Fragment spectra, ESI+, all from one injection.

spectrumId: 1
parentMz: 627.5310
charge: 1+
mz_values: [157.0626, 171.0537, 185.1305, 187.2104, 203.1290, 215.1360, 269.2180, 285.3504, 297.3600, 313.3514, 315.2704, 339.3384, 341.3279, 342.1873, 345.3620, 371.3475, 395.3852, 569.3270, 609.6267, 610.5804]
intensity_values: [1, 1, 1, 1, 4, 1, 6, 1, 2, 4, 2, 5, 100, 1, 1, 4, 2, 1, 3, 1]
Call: Composition C39H72NaO4+; not identified further. This ion alone may not settle the call. Much of the strong signal is not assigned to this ion. It comes off at 72.2 min.

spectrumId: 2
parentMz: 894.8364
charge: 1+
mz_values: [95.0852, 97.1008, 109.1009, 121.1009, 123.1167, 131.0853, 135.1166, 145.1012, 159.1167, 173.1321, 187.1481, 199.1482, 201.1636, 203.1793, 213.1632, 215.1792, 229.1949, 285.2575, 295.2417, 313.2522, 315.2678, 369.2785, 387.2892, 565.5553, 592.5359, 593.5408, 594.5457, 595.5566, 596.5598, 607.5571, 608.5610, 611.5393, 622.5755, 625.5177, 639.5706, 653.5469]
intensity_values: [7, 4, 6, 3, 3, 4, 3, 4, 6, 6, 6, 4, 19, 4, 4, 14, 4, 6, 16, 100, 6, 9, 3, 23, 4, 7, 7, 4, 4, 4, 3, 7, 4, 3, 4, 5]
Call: Best ion formula, uncertain: C56H110NO6+. It comes off at 72.3 min.

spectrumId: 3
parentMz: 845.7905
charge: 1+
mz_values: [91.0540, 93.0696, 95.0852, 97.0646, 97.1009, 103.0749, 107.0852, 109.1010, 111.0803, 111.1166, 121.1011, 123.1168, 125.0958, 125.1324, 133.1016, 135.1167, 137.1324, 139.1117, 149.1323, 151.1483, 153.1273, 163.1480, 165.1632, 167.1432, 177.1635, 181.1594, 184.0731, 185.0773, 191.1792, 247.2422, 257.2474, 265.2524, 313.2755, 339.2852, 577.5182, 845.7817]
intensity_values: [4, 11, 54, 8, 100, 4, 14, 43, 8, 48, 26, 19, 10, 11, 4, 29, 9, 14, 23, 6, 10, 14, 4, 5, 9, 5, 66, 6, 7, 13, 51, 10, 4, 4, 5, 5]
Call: Fragments with one fitting formula: 163.1480 C12H19+, 153.1273 C10H17O+, 151.1483 C11H19+, 149.1323 C11H17+, 139.1117 C9H15O+, 137.1324 C10H17+, 135.1167 C10H15+, 125.1324 C9H17+, 125.0958 C8H13O+, 123.1168 C9H15+, 121.1011 C9H13+, 111.1166 C8H15+, 111.0803 C7H11O+, 109.1010 C8H13+, 107.0852 C8H11+, 97.1009 C7H13+, 97.0646 C6H9O+, 95.0852 C7H11+, 93.0696 C7H9+. No confident formula. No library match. It comes off at 72.4 min.

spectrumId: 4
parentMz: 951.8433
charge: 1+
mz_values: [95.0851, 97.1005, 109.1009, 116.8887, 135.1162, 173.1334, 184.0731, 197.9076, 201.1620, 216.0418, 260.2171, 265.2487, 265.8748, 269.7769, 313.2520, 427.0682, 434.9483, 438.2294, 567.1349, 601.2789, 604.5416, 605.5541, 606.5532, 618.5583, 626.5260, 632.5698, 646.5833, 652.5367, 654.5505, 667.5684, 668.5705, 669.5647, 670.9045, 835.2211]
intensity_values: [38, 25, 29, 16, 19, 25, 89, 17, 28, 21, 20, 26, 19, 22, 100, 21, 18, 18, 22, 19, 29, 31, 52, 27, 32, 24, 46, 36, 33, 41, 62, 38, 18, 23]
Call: Fragments with one fitting formula: 135.1162 C10H15+, 109.1009 C8H13+, 97.1005 C7H13+, 95.0851 C7H11+. No confident formula. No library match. It comes off at 72.3 min.

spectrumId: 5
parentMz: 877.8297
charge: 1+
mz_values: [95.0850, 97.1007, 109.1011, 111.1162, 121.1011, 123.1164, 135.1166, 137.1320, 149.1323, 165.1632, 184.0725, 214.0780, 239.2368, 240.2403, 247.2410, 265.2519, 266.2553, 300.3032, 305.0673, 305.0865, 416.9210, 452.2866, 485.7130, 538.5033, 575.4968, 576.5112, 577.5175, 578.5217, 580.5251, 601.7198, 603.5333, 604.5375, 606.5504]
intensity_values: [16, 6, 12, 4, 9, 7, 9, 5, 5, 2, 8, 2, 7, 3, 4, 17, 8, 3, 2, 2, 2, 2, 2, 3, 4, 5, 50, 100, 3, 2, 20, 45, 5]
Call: Fragments with one fitting formula: 135.1166 C10H15+, 123.1164 C9H15+, 121.1011 C9H13+, 109.1011 C8H13+, 97.1007 C7H13+, 95.0850 C7H11+. No confident formula. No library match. It comes off at 72.5 min.

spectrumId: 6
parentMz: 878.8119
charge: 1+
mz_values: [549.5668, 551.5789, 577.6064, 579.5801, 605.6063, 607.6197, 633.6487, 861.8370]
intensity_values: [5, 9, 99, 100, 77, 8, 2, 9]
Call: Best ion formula, uncertain: C55H108NO6+. This scan alone may not settle the call. It comes off at 72.2 min.

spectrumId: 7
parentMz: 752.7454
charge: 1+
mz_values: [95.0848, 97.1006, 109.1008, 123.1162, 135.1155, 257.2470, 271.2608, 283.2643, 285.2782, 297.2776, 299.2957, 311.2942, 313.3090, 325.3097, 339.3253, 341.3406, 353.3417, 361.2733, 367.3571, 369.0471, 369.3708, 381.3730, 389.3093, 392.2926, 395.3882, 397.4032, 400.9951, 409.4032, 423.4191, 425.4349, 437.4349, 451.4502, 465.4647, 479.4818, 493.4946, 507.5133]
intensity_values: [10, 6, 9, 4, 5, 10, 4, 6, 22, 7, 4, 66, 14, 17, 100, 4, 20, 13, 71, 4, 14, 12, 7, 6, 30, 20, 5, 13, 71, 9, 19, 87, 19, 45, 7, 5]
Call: Ion C48H98NO4+, likely [M+NH4]+ of C48H94O4; structure open. (p = 0.70). It comes off at 72.5 min.
Assigned peaks: 95.0848 C7H11+ | 97.1006 C7H13+ | 109.1008 C8H13+ | 257.2470 C16H33O2+ | 285.2782 C18H37O2+ | 297.2776 C19H37O2+ | 311.2942 C20H39O2+ | 313.3090 C20H41O2+ | 325.3097 C21H41O2+ | 339.3253 C22H43O2+ | 341.3406 C22H45O2+ | 353.3417 C23H45O2+ | 367.3571 C24H47O2+ | 369.3708 C24H49O2+ | 381.3730 C25H49O2+ | 395.3882 C26H51O2+ | 397.4032 C26H53O2+ | 409.4032 C27H53O2+ | 423.4191 C28H55O2+ | 425.4349 C28H57O2+ | 437.4349 C29H57O2+ | 451.4502 C30H59O2+ | 465.4647 C31H61O2+ | 479.4818 C32H63O2+ | 507.5133 C34H67O2+

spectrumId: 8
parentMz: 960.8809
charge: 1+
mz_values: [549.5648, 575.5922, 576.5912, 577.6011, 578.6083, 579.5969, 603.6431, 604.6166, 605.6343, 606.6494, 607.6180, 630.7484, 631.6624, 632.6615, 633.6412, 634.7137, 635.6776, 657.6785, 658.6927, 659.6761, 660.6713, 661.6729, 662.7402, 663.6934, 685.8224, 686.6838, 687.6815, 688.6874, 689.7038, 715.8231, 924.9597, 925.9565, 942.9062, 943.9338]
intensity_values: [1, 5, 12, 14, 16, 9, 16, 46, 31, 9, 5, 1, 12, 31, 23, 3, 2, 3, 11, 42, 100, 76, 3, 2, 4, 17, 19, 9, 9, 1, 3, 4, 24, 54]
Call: Best ion formula, uncertain: C61H116NO6+. The selected precursor is its M+2 isotope peak. It comes off at 72.6 min.

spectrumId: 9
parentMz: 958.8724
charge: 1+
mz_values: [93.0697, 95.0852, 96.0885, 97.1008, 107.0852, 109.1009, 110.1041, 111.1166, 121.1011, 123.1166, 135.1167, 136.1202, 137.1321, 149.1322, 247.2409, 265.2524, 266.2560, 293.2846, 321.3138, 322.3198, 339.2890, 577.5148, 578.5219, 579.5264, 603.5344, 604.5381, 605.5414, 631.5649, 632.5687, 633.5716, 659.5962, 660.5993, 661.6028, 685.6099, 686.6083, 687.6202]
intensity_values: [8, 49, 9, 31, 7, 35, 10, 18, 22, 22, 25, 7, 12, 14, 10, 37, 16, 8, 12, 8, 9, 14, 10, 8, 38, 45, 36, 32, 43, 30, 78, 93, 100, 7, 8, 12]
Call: Best ion formula, uncertain: C61H116NO6+. This scan alone may not settle the call. (p = 0.88). It comes off at 72.5 min.
Assigned peaks: 93.0697 C7H9+ | 95.0852 C7H11+ | 97.1008 C7H13+ | 107.0852 C8H11+ | 109.1009 C8H13+ | 111.1166 C8H15+ | 121.1011 C9H13+ | 123.1166 C9H15+ | 135.1167 C10H15+ | 137.1321 C10H17+ | 149.1322 C11H17+ | 247.2409 C18H31+ | 265.2524 C18H33O+ | 293.2846 C20H37O+ | 321.3138 C22H41O+ | 339.2890 C21H39O3+ | 603.5344 C39H71O4+ | 631.5649 C41H75O4+ | 659.5962 C43H79O4+ | 661.6028 C42H79NO4+• | 685.6099 C45H81O4+ | 686.6083 C44H80NO4+

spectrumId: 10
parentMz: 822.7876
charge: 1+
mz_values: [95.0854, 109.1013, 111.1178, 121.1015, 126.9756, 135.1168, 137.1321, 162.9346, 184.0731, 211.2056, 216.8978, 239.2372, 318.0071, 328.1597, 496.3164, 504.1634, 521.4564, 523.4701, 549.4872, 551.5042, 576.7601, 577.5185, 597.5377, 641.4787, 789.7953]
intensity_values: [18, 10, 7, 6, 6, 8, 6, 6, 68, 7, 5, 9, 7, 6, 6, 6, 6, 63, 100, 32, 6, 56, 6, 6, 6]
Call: Fragments with one fitting formula: 137.1321 C10H17+, 135.1168 C10H15+, 121.1015 C9H13+, 109.1013 C8H13+, 95.0854 C7H11+. No confident formula. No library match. It comes off at 72.1 min.

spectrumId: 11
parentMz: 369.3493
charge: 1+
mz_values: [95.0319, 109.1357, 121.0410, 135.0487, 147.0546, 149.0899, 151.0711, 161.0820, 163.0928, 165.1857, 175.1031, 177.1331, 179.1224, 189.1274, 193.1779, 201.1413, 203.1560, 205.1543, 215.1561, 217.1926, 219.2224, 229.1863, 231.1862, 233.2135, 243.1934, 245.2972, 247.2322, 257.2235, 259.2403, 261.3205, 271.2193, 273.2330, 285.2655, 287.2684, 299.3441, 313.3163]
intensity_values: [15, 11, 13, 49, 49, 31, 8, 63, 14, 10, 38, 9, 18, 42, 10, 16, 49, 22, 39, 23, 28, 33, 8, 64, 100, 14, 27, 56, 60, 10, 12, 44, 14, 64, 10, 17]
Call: Best ion formula, uncertain: C27H45+. This scan alone may not settle the call. Much of the strong signal is not assigned to this ion. It comes off at 72.2 min.

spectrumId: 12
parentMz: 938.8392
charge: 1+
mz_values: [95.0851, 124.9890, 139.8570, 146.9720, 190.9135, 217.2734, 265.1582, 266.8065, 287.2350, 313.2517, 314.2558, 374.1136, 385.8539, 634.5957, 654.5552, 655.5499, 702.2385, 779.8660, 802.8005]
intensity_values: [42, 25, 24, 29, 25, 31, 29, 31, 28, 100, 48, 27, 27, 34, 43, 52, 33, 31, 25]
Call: Best ion formula, uncertain: C61H110NO5+. The selected precursor is its M+2 isotope peak. It comes off at 72.1 min.

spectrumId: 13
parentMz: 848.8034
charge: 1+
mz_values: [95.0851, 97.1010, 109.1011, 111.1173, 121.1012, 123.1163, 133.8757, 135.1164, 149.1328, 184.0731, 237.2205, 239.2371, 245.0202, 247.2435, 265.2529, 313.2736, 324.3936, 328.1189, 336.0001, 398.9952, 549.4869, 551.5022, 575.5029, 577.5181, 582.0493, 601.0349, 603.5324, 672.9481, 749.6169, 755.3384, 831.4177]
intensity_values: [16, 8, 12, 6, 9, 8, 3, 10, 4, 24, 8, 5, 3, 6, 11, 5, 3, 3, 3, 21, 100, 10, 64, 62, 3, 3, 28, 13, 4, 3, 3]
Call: Best ion formula, uncertain: C54H106NO5+. It comes off at 72.1 min.
Assigned peaks: 95.0851 C7H11+ | 97.1010 C7H13+ | 109.1011 C8H13+ | 111.1173 C8H15+ | 121.1012 C9H13+ | 123.1163 C9H15+ | 135.1164 C10H15+ | 149.1328 C11H17+ | 184.0731 C9H12O4+• | 237.2205 C16H29O+ | 239.2371 C16H31O+ | 265.2529 C18H33O+ | 313.2736 C19H37O3+ | 549.4869 C35H65O4+ | 551.5022 C35H67O4+ | 577.5181 C37H69O4+

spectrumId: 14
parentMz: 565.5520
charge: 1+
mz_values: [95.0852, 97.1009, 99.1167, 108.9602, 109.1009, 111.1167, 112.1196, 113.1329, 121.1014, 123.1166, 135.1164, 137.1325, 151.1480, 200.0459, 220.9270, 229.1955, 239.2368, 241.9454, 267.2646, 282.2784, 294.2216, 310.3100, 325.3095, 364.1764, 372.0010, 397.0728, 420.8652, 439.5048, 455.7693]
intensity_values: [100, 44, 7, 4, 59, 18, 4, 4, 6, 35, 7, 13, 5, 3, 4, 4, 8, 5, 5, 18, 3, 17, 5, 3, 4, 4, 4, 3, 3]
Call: Candidate ion formulas, none certain: C37H73O3+, score 0.71. The first would be C37H72O3 as [M+H]+. Under C37H73O3+: fragment formulas: 325.3095 C21H41O2+, 239.2368 C16H31O+, 151.1480 C11H19+, 137.1325 C10H17+, 135.1164 C10H15+, 123.1166 C9H15+, 121.1014 C9H13+, 113.1329 C8H17+, 111.1167 C8H15+, 109.1009 C8H13+, 99.1167 C7H15+, 97.1009 C7H13+, 95.0852 C7H11+. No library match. It comes off at 72.2 min.

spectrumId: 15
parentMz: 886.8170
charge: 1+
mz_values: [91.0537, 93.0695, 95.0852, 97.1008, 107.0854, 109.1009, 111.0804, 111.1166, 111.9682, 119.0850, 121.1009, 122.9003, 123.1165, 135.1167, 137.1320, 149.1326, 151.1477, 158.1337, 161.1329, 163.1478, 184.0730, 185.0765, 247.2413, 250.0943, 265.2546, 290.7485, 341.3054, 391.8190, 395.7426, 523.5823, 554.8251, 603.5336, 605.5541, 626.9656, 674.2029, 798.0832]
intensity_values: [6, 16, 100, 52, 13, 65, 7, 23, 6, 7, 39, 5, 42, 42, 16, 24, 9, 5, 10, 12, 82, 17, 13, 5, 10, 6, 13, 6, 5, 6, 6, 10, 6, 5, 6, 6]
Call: Fragments with one fitting formula: 163.1478 C12H19+, 161.1329 C12H17+, 151.1477 C11H19+, 149.1326 C11H17+, 137.1320 C10H17+, 135.1167 C10H15+, 123.1165 C9H15+, 121.1009 C9H13+, 119.0850 C9H11+, 111.1166 C8H15+, 111.0804 C7H11O+, 109.1009 C8H13+, 107.0854 C8H11+, 97.1008 C7H13+, 95.0852 C7H11+, 93.0695 C7H9+, 91.0537 C7H7+. No confident formula. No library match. It comes off at 72.1 min.

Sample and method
Species: Homo sapiens
Mass spectrometer: LTQ Orbitrap Velos
Treatment: MERS-CoV delta4b mutant infection
Material: Calu-3 2B4 cells
Time: 3 hours
Method: lipidomics, positive mode
Project: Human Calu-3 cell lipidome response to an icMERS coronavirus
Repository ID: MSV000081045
